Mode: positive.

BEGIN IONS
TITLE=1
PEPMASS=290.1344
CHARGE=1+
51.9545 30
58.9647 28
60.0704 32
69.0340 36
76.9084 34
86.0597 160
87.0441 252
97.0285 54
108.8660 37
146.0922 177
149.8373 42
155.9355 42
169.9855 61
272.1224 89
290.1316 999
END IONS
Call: Fragments with one fitting formula: 146.0922 C5H12N3O2+, 97.0285 C5H5O2+, 87.0441 C4H7O2+, 86.0597 C4H8NO+, 69.0340 C4H5O+. Eluted at 762 s.

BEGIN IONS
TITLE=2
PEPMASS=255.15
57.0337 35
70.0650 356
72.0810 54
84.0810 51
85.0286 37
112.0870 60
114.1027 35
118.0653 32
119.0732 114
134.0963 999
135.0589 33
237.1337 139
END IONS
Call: Fragments with one fitting formula: 134.0963 C9H12N+, 84.0810 C5H10N+, 72.0810 C4H10N+, 70.0650 C4H8N+. Commonly read as 70.0650 (proline immonium), though other structures fit. Eluted at 688 s.

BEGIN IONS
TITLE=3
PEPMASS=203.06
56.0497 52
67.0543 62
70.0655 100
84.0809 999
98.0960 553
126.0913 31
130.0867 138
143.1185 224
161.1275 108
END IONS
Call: Fragments with one fitting formula: 130.0867 C6H12NO2+, 84.0809 C5H10N+, 70.0655 C4H8N+, 67.0543 C5H7+, 56.0497 C3H6N+. Commonly read as 84.0809 (lysine or pipecolate immonium), though other structures fit. Eluted at 679 s.

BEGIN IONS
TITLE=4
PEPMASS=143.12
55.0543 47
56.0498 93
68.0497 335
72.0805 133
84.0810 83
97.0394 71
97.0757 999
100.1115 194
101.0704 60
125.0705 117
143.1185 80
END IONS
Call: Fragments with one fitting formula: 84.0810 C5H10N+, 68.0497 C4H6N+, 56.0498 C3H6N+. Eluted at 680 s.

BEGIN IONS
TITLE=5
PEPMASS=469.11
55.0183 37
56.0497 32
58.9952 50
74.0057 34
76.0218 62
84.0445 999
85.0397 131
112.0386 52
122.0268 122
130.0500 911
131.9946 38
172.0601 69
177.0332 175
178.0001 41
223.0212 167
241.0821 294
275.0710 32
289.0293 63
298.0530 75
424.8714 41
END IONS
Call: Fragments with one fitting formula: 130.0500 C5H8NO3+, 85.0397 C3H5N2O+, 84.0445 C4H6NO+. Commonly read as 84.0445 (glutamate or glutamine fragment), though other structures fit. Eluted at 745 s.

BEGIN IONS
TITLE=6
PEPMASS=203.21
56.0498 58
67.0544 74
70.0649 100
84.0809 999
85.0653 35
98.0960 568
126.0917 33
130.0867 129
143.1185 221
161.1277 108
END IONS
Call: Not annotated. Eluted at 677 s.

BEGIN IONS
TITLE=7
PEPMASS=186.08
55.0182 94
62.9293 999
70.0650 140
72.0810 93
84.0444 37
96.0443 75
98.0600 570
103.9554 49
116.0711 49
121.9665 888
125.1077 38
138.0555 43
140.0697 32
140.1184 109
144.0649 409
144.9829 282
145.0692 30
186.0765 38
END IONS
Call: Fragments with one fitting formula: 72.0810 C4H10N+, 70.0650 C4H8N+. Eluted at 689 s.

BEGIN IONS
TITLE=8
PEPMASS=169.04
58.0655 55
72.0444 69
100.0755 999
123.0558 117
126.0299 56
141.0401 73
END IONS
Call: No annotation. Eluted at 679 s.

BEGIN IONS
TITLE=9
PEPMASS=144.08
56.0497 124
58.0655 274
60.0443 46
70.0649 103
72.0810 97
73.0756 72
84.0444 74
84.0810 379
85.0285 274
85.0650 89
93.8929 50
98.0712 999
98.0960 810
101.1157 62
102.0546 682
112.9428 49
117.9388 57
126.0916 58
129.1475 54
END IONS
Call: Fragments with one fitting formula: 85.0650 C5H9O+, 85.0285 C4H5O2+, 70.0649 C4H8N+, 56.0497 C3H6N+. Eluted at 710 s.

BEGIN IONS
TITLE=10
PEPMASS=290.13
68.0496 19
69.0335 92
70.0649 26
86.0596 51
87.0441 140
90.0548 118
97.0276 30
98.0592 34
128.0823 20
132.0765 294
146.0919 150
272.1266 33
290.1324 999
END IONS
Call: Fragments with one fitting formula: 146.0919 C5H12N3O2+, 128.0823 C5H10N3O+, 90.0548 C3H8NO2+, 87.0441 C4H7O2+, 86.0596 C4H8NO+, 70.0649 C4H8N+, 69.0335 C4H5O+, 68.0496 C4H6N+. Eluted at 728 s.

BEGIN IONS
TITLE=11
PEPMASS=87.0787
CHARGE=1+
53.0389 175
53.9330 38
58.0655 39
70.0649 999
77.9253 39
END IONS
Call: No annotation. Eluted at 723 s.

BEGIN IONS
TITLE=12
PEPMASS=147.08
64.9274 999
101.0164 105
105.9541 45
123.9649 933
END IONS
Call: Likely inorganic or metal-containing ion. Estimated probability 0.80. Eluted at 710 s.

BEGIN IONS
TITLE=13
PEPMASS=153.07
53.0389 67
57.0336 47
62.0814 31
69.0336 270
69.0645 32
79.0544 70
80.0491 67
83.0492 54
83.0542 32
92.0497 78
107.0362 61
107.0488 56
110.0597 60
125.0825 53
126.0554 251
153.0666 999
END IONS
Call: No annotation. Eluted at 680 s.

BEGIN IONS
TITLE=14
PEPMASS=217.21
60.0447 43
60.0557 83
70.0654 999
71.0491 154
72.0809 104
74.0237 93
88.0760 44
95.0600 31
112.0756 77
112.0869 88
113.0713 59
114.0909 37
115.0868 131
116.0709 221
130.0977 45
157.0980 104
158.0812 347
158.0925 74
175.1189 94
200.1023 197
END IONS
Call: Unknown. Eluted at 721 s.

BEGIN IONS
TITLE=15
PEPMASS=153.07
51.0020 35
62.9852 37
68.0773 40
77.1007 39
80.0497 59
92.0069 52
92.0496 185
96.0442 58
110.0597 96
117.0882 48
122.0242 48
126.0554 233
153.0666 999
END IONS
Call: Not annotated. Eluted at 747 s.

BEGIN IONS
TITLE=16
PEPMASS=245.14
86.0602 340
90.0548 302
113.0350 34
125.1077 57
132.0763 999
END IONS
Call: Fragments with one fitting formula: 125.1077 C7H13N2+, 86.0602 C4H8NO+. Eluted at 726 s.

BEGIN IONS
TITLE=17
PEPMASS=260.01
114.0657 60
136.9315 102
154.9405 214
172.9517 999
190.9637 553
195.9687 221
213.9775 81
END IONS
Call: Likely inorganic or metal-containing ion. Estimated probability 0.80. Eluted at 767 s.

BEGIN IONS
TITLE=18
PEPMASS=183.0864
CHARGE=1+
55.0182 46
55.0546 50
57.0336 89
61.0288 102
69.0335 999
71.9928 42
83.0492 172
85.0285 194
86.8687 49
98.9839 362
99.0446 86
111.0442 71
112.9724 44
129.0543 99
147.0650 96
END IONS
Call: Fragments with one fitting formula: 61.0288 C2H5O2+. Eluted at 708 s.

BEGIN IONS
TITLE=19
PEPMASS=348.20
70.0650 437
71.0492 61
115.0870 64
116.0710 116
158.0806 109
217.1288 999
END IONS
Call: Fragments with one fitting formula: 116.0710 C5H10NO2+, 115.0870 C5H11N2O+, 71.0492 C4H7O+, 70.0650 C4H8N+. Commonly read as 70.0650 (proline immonium), though other structures fit. Eluted at 724 s.

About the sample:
Sample origin: Homo sapiens
Acquired on: Q Exactive
Study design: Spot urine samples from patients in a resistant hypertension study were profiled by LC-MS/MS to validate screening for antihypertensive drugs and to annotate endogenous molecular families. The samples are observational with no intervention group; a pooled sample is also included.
Run details: material: urine; method: pHILIC, Q Exactive, positive mode MS/MS; extract: chloroform/methanol/water (1:3:1); clinical group: resistant hypertension patients; smoking: NonSmoker
Dataset: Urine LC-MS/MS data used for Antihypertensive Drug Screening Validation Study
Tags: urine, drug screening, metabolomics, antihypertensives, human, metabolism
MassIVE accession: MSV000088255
